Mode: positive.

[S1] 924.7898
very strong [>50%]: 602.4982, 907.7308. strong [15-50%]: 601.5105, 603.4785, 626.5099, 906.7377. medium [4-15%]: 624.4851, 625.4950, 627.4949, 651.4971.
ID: Composition C59H104NO6+; not identified further. The selected precursor is its M+2 isotope peak. Retention 27.1 min.

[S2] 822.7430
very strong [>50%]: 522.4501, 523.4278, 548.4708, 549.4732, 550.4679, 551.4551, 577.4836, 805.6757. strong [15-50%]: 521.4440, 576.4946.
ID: Ion formula probably C51H98NO6+. The selected precursor is its M+2 isotope peak. Retention 27.2 min.

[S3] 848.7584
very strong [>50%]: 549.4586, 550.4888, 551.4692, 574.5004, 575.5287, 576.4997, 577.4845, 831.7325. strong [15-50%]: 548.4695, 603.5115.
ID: Ion formula probably C53H100NO6+. The selected precursor is its M+2 isotope peak. Retention 27.2 min.

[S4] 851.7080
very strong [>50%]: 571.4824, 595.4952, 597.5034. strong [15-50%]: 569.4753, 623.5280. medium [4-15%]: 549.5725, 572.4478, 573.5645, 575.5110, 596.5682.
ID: Composition C53H96NaO6+; not identified further. A better scan would help confirm this. Retention 27.2 min.

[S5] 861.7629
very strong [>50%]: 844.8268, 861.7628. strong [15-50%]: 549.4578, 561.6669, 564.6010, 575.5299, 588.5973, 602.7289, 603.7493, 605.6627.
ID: Ion formula probably C53H101N2O6+. Another ion of the same compound would help confirm this. Retention 27.3 min.

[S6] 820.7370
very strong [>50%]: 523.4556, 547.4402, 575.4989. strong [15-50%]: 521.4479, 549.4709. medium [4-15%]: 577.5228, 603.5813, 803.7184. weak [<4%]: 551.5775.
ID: Composition C51H98NO6+; not identified further. Retention 27.3 min.

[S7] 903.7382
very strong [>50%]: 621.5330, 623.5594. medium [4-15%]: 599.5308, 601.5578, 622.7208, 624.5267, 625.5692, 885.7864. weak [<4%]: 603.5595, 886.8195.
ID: Likely formula C57H100O6 ([M+Na]+, ion C57H100NaO6+). Class: Glycerolipids. A better scan would help confirm this. Retention 27.3 min.

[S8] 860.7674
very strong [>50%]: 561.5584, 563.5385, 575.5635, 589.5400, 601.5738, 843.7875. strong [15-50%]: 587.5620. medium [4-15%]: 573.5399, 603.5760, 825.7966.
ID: Ion formula probably C54H102NO6+. Retention 27.4 min.
Peak formulas, by exact mass: 561.5584 C38H73O2+ | 563.5385 C37H71O3+ | 587.5620 C36H75O5+ | 589.5400 C35H73O6+

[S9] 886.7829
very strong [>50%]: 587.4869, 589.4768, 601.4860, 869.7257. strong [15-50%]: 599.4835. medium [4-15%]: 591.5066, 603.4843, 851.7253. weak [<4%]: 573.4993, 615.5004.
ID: Composition C56H104NO6+; not identified further. A better scan would help confirm this. Retention 27.5 min.

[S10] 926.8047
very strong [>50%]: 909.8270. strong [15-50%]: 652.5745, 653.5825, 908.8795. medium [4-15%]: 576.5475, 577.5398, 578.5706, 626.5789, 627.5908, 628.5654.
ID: Composition C59H106NO6+; not identified further. The selected precursor is its M+2 isotope peak. Retention 27.5 min.

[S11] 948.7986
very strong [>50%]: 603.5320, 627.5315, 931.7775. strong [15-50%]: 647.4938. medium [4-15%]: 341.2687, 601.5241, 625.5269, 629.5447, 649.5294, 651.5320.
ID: Composition C61H106NO6+; not identified further. Retention 27.5 min.

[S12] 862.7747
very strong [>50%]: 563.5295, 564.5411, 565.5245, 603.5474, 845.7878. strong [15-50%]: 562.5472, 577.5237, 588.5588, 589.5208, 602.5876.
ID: Ion formula probably C54H102NO6+. The selected precursor is its M+2 isotope peak. Retention 27.5 min.

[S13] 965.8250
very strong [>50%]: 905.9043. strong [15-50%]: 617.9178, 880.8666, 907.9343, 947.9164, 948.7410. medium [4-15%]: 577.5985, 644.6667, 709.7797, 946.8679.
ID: Ion formula probably C61H109N2O6+. Another ion of the same compound would help confirm this. Some main peaks are unassigned, so the spectrum may be mixed. Retention 27.5 min.

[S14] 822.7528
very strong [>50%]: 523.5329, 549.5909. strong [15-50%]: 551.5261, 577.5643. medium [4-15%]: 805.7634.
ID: Ion formula probably C51H100NO6+. Retention 27.6 min.

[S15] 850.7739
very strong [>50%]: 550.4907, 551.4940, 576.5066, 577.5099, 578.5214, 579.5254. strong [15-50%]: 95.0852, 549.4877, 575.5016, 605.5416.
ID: Composition C53H102NO6+; not identified further. The selected precursor is its M+2 isotope peak. Retention 27.6 min.

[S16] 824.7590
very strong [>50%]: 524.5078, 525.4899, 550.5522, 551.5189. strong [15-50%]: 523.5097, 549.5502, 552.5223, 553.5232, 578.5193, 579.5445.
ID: Ion formula probably C51H100NO6+. The selected precursor is its M+2 isotope peak. Retention 27.6 min.

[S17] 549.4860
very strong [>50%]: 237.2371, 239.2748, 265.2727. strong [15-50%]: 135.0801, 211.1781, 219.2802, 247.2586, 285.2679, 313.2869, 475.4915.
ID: Composition C35H65O4+; not identified further. A better scan would help confirm this. Retention 27.7 min.

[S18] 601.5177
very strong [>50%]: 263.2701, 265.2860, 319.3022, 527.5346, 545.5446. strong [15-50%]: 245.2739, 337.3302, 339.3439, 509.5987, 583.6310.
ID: Ion formula probably C39H69O4+. Retention 27.7 min.

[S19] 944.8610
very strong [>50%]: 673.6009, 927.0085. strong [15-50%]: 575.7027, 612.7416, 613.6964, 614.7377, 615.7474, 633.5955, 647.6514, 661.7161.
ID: Ion formula probably C60H114NO6+. Retention 27.8 min.

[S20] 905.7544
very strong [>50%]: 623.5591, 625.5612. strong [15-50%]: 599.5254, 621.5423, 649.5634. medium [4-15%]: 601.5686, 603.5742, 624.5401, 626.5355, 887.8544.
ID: Ion formula probably C59H101O6+. A better scan would help confirm this. Retention 27.8 min.

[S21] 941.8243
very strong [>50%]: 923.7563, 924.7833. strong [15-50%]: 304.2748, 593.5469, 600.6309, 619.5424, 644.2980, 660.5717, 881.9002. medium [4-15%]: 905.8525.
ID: Composition C59H109N2O6+; not identified further. Another ion of the same compound would help confirm this. Retention 27.9 min.

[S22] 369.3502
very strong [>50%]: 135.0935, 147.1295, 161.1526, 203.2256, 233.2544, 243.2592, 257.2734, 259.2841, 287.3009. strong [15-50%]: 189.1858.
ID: Ion formula probably C27H45+. A better scan would help confirm this. Some main peaks are unassigned, so the spectrum may be mixed. Retention 27.9 min.

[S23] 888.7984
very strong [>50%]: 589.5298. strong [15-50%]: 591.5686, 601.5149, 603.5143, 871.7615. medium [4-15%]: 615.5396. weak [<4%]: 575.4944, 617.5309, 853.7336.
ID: Ion formula probably C56H106NO6+. Retention 27.9 min.

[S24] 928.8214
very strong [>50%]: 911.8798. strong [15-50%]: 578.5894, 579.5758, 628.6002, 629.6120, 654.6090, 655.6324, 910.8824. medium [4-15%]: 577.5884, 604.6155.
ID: Composition C59H108NO6+; not identified further. The selected precursor is its M+2 isotope peak. Retention 27.9 min.

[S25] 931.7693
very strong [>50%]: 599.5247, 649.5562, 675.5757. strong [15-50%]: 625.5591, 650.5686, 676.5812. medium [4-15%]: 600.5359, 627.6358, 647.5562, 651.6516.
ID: Composition C59H104NaO6+; not identified further. A better scan would help confirm this. Retention 28.0 min.

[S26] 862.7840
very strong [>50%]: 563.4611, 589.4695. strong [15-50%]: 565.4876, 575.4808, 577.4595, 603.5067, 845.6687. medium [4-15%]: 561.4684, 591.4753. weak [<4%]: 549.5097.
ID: Composition C54H104NO6+; not identified further. A better scan would help confirm this. Some main peaks are unassigned, so the spectrum may be mixed. Retention 28.0 min.

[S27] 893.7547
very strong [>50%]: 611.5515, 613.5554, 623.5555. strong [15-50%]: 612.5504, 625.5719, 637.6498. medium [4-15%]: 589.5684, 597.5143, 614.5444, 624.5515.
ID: Composition C56H102NaO6+; not identified further. A better scan would help confirm this. Retention 28.0 min.

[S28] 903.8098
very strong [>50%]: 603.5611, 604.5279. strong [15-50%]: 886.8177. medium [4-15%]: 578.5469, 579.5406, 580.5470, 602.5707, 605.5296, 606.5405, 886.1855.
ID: Composition C56H107N2O6+; not identified further. Retention 28.0 min.

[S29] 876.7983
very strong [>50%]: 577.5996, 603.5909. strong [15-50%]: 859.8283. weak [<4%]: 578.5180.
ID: Ion formula probably C55H106NO6+. A better scan would help confirm this. Retention 28.0 min.

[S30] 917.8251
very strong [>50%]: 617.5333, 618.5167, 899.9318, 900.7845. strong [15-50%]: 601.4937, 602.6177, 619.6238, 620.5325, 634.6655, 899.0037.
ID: Ion formula probably C57H109N2O6+. Another ion of the same compound would help confirm this. Retention 28.1 min.

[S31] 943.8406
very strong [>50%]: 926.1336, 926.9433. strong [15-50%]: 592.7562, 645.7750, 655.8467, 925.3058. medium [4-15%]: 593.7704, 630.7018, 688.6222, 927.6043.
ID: Ion formula probably C59H111N2O6+. Another ion of the same compound would help confirm this. Some main peaks are unassigned, so the spectrum may be mixed. Retention 28.1 min.

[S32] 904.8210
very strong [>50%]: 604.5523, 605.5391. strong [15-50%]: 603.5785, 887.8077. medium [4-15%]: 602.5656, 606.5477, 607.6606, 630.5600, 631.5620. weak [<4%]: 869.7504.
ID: Ion formula probably C57H108NO6+. The selected precursor is its M+2 isotope peak. Retention 28.2 min.

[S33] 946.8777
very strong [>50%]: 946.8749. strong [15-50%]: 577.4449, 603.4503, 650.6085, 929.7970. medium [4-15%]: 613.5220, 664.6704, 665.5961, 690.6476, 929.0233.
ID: Ion formula probably C60H116NO6+. Retention 28.2 min.

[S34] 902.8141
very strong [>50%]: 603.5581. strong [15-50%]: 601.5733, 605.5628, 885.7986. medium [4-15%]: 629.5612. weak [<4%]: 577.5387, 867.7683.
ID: Ion formula probably C57H108NO6+. Retention 28.2 min.
Peak formulas, by exact mass: 603.5581 C39H73NO3+•

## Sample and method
Acquired on: LTQ Velos ETD
Method: LC-MS/MS lipidomics positive mode
Run type: pooled QC
Project: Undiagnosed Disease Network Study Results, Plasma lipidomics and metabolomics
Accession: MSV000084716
